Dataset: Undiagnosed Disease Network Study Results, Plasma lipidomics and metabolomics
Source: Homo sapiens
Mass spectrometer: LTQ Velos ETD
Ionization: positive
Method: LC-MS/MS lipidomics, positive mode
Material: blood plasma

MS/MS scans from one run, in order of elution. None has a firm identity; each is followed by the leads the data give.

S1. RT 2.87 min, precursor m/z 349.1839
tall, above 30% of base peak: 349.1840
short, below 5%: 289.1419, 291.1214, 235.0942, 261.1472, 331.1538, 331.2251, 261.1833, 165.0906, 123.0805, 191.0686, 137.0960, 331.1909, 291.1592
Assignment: By mass alone: 123.0805 C8H11O+.

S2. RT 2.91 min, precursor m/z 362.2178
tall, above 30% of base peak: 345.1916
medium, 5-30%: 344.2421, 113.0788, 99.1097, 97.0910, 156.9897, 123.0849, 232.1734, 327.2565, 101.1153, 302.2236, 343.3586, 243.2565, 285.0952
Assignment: Ion C17H32NO7+, likely [M+NH4]+ of C17H28O7; structure open. A better scan would help confirm this. Confidence 0.73.
Fragment ions: 345.1916 C17H29O7+ loss of NH3

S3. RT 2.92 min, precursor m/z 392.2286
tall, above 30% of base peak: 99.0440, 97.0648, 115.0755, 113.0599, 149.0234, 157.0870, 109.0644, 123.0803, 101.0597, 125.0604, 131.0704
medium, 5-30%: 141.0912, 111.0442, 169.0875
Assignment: Tentative composition C18H34NO8+. Confidence 0.64.
Fragment ions: 157.0870 C8H13O3+; 149.0234 C8H5O3+; 141.0912 C8H13O2+; 131.0704 C6H11O3+; 125.0604 C7H9O2+; 123.0803 C8H11O+; 115.0755 C6H11O2+; 113.0599 C6H9O2+; 111.0442 C6H7O2+; 109.0644 C7H9O+; 101.0597 C5H9O2+; 99.0440 C5H7O2+; 97.0648 C6H9O+

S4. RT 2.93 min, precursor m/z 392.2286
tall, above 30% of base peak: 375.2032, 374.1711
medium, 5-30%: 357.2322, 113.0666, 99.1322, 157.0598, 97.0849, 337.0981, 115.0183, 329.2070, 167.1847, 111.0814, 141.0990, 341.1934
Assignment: Tentative composition C19H30N5O4+. A better scan would help confirm this.

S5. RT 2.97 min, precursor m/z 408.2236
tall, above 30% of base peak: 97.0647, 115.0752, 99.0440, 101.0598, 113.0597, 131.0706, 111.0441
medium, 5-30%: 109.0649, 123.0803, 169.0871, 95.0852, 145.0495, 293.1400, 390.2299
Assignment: Ranked ion formulas (unconfirmed): C18H34NO9+ (score 0.53, explains 84%); C19H38NO4S2+ (score 0.14, explains 84%). Top candidate: [M+NH4]+ of C18H30O9. If C18H34NO9+: main product ions: 293.1400 C16H21O5+, 145.0495 C6H9O4+, 131.0706 C6H11O3+, 123.0803 C8H11O+, 115.0752 C6H11O2+, 113.0597 C6H9O2+, 111.0441 C6H7O2+, 109.0649 C7H9O+, 101.0598 C5H9O2+, 99.0440 C5H7O2+, 97.0647 C6H9O+, 95.0852 C7H11+.

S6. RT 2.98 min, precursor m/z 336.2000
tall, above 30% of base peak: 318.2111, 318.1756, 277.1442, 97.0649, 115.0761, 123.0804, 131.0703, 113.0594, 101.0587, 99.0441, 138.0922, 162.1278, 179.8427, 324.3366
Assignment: Tentative composition C15H30NO7+. Another ion of the same compound would help confirm this.

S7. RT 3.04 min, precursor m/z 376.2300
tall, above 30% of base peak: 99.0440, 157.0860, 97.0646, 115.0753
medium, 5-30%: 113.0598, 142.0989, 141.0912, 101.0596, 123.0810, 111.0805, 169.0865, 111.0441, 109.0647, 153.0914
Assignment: Ranked ion formulas (unconfirmed): C16H35NNaO7+ (score 0.75, explains 100%). Top candidate: [M+Na]+ of C16H35NO7. If C16H35NNaO7+: peaks explained: 169.0865 C9H13O3+, 157.0860 C8H13O3+, 153.0914 C9H13O2+, 141.0912 C8H13O2+, 123.0810 C8H11O+, 115.0753 C6H11O2+, 113.0598 C6H9O2+, 111.0805 C7H11O+, 111.0441 C6H7O2+, 109.0647 C7H9O+, 101.0596 C5H9O2+, 99.0440 C5H7O2+, 97.0646 C6H9O+.

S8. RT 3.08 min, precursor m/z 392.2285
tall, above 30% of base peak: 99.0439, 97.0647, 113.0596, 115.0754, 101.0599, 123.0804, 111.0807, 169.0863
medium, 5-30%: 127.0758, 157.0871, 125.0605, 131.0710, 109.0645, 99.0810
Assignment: Tentative composition C18H34NO8+. Confidence 0.64.
Fragment ions: 169.0863 C9H13O3+; 131.0710 C6H11O3+; 127.0758 C7H11O2+; 125.0605 C7H9O2+; 123.0804 C8H11O+; 115.0754 C6H11O2+; 113.0596 C6H9O2+; 111.0807 C7H11O+; 109.0645 C7H9O+; 101.0599 C5H9O2+; 99.0810 C6H11O+; 99.0439 C5H7O2+; 97.0647 C6H9O+

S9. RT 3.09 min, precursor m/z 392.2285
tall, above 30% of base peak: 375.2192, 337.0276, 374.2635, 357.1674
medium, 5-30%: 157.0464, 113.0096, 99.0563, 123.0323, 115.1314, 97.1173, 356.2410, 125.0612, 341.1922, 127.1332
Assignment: Tentative composition C19H30N5O4+. A better scan would help confirm this. Much of the strong signal is not assigned to this ion.

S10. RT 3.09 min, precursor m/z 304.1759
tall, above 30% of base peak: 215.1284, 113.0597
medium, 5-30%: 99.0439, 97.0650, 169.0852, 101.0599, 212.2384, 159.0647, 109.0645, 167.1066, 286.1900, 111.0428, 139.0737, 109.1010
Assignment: Ion C14H26NO6+, likely [M+NH4]+ of C14H22O6; structure open. Confidence 0.75.
Fragment ions: 215.1284 C11H19O4+ loss of C3H7NO2; 169.0852 C9H13O3+; 167.1066 C10H15O2+; 159.0647 C7H11O4+; 113.0597 C6H9O2+; 109.1010 C8H13+; 109.0645 C7H9O+; 101.0599 C5H9O2+; 99.0439 C5H7O2+; 97.0650 C6H9O+

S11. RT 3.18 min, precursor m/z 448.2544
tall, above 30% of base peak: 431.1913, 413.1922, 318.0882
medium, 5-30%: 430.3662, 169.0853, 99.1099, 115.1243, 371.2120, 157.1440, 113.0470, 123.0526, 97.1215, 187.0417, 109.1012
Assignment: By mass alone: 157.1440 C7H17N4+, 109.1012 C8H13+.

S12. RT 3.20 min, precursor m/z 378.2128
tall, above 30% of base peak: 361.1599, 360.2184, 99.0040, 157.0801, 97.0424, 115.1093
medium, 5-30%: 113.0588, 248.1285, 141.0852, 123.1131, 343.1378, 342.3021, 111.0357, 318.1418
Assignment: Tentative composition C17H32NO8+. A better scan would help confirm this. Much of the strong signal is not assigned to this ion.

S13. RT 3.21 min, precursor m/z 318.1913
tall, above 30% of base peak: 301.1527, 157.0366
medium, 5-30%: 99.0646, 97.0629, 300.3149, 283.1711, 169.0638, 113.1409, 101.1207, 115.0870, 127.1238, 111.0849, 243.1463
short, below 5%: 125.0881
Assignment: The ion is C15H28NO6+. A better scan would help confirm this.

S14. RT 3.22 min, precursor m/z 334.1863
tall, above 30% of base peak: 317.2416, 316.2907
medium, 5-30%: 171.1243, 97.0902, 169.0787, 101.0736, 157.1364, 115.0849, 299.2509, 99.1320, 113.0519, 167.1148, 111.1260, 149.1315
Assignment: The ion is C15H28NO7+. A better scan would help confirm this. Much of the strong signal is not assigned to this ion.

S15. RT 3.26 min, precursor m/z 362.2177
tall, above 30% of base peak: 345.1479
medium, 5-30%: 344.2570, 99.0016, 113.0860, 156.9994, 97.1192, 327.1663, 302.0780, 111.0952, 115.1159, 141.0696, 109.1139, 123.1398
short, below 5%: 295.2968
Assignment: The ion is C17H32NO7+. A better scan would help confirm this. Much of the strong signal is not assigned to this ion.

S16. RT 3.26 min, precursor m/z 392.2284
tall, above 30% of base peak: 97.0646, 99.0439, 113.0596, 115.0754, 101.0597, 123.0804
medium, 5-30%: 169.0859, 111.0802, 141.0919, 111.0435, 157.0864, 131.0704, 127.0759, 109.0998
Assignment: Tentative composition C18H34NO8+. Confidence 0.64.
Fragment ions: 169.0859 C9H13O3+; 157.0864 C8H13O3+; 141.0919 C8H13O2+; 131.0704 C6H11O3+; 127.0759 C7H11O2+; 123.0804 C8H11O+; 115.0754 C6H11O2+; 113.0596 C6H9O2+; 111.0802 C7H11O+; 111.0435 C6H7O2+; 101.0597 C5H9O2+; 99.0439 C5H7O2+; 97.0646 C6H9O+

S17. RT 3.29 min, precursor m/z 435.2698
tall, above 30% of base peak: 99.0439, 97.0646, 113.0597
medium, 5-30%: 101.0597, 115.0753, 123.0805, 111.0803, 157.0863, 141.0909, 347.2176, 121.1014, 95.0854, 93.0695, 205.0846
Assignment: Tentative composition C20H39N2O8+. Another ion of the same compound would help confirm this. Confidence 0.50.
Fragment ions: 347.2176 C16H31N2O6+ loss of C4H8O2; 157.0863 C8H13O3+; 141.0909 C8H13O2+; 123.0805 C8H11O+; 121.1014 C9H13+; 115.0753 C6H11O2+; 113.0597 C6H9O2+; 111.0803 C7H11O+; 101.0597 C5H9O2+; 99.0439 C5H7O2+; 97.0646 C6H9O+; 95.0854 C7H11+; 93.0695 C7H9+

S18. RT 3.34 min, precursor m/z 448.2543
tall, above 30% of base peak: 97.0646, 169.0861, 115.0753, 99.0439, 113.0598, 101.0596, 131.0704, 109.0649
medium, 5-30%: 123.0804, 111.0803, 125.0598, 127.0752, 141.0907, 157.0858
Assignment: Tentative composition C21H38NO9+. Confidence 0.59.
Fragment ions: 169.0861 C9H13O3+; 157.0858 C8H13O3+; 141.0907 C8H13O2+; 131.0704 C6H11O3+; 127.0752 C7H11O2+; 125.0598 C7H9O2+; 123.0804 C8H11O+; 115.0753 C6H11O2+; 113.0598 C6H9O2+; 111.0803 C7H11O+; 109.0649 C7H9O+; 101.0596 C5H9O2+; 99.0439 C5H7O2+; 97.0646 C6H9O+

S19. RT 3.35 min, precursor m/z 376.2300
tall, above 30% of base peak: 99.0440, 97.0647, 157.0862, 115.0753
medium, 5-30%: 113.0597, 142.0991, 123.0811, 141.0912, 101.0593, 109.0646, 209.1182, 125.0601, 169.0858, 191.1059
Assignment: Ranked ion formulas (unconfirmed): C16H35NNaO7+ (score 0.76, explains 96%). Top candidate: [M+Na]+ of C16H35NO7. If C16H35NNaO7+: assigned ions: 191.1059 C12H15O2+, 169.0858 C9H13O3+, 157.0862 C8H13O3+, 141.0912 C8H13O2+, 125.0601 C7H9O2+, 123.0811 C8H11O+, 115.0753 C6H11O2+, 113.0597 C6H9O2+, 109.0646 C7H9O+, 101.0593 C5H9O2+, 99.0440 C5H7O2+, 97.0647 C6H9O+.

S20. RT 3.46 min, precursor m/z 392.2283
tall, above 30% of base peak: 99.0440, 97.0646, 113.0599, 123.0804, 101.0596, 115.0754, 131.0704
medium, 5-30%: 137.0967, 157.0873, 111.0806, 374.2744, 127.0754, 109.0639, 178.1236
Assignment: Tentative composition C18H34NO8+. Confidence 0.64.
Fragment ions: 178.1236 C11H16NO+; 137.0967 C9H13O+; 131.0704 C6H11O3+; 127.0754 C7H11O2+; 123.0804 C8H11O+; 115.0754 C6H11O2+; 113.0599 C6H9O2+; 111.0806 C7H11O+; 101.0596 C5H9O2+; 99.0440 C5H7O2+; 97.0646 C6H9O+

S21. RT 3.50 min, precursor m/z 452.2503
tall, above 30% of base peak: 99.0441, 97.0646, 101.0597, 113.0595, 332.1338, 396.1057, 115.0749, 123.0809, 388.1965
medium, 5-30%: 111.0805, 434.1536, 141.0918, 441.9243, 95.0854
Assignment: By mass alone: 141.0918 C8H13O2+, 123.0809 C8H11O+, 95.0854 C7H11+. Ranked ion formulas (unconfirmed): C20H38NO10+ (score 0.14, explains 65%).

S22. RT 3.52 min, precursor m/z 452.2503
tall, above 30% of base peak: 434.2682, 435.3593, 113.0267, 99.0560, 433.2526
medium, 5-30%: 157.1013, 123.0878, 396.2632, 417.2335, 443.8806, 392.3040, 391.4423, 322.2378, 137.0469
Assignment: By mass alone: 157.1013 C12H13+, 99.0560 C4H7N2O+.

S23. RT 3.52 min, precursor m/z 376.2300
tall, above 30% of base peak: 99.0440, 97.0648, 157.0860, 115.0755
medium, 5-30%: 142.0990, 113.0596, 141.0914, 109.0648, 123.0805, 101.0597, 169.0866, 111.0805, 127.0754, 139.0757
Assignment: Ranked ion formulas (unconfirmed): C16H35NNaO7+ (score 0.75, explains 100%). Top candidate: [M+Na]+ of C16H35NO7. If C16H35NNaO7+: main product ions: 169.0866 C9H13O3+, 157.0860 C8H13O3+, 141.0914 C8H13O2+, 139.0757 C8H11O2+, 127.0754 C7H11O2+, 123.0805 C8H11O+, 115.0755 C6H11O2+, 113.0596 C6H9O2+, 111.0805 C7H11O+, 109.0648 C7H9O+, 101.0597 C5H9O2+, 99.0440 C5H7O2+, 97.0648 C6H9O+.

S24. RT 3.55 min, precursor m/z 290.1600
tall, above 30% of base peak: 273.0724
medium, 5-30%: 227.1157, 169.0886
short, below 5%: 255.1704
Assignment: The ion is C13H24NO6+. A better scan would help confirm this. Much of the strong signal is not assigned to this ion.

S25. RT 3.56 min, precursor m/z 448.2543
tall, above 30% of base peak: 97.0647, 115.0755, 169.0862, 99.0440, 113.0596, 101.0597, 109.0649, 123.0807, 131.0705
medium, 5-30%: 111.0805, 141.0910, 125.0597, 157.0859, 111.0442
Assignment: Tentative composition C21H38NO9+. Confidence 0.59.
Fragment ions: 169.0862 C9H13O3+; 157.0859 C8H13O3+; 141.0910 C8H13O2+; 131.0705 C6H11O3+; 125.0597 C7H9O2+; 123.0807 C8H11O+; 115.0755 C6H11O2+; 113.0596 C6H9O2+; 111.0805 C7H11O+; 111.0442 C6H7O2+; 109.0649 C7H9O+; 101.0597 C5H9O2+; 99.0440 C5H7O2+; 97.0647 C6H9O+

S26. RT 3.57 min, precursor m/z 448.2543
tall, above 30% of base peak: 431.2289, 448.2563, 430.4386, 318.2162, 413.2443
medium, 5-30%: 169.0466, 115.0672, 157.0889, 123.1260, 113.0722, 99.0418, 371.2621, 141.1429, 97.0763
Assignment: Losses from the precursor: NH3 to 431.2289. By mass alone: 97.0763 C5H9N2+.

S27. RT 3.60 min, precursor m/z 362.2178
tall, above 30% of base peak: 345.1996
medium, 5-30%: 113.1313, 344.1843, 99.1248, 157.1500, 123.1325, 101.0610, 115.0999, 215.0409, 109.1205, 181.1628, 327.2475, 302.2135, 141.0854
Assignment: The ion is C17H32NO7+. A better scan would help confirm this.

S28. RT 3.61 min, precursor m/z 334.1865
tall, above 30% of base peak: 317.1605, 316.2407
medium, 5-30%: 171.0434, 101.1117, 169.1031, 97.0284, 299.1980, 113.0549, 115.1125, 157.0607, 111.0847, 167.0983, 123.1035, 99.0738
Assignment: Losses from the precursor: NH3 to 317.1605. By mass alone: 157.0607 C6H9N2O3+, 115.1125 C7H15O+.

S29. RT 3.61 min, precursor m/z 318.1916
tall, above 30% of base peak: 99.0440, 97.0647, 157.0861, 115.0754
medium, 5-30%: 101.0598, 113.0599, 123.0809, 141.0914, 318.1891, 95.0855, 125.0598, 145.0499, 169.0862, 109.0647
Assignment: Ion C15H28NO6+, likely [M+NH4]+ of C15H24O6; structure open. Confidence 0.87.
Chance of each structure for C15H24O6 [M+NH4]+: 0.11 CC=COC1C(C2COC(C)(C)O2)OC2OC(C)(C)OC21; 0.89 none of these
Fragment ions: 318.1891 C15H28NO6+ (precursor); 169.0862 C9H13O3+; 157.0861 C8H13O3+; 145.0499 C6H9O4+; 141.0914 C8H13O2+; 125.0598 C7H9O2+; 123.0809 C8H11O+; 115.0754 C6H11O2+; 113.0599 C6H9O2+; 109.0647 C7H9O+; 101.0598 C5H9O2+; 99.0440 C5H7O2+; 97.0647 C6H9O+; 95.0855 C7H11+
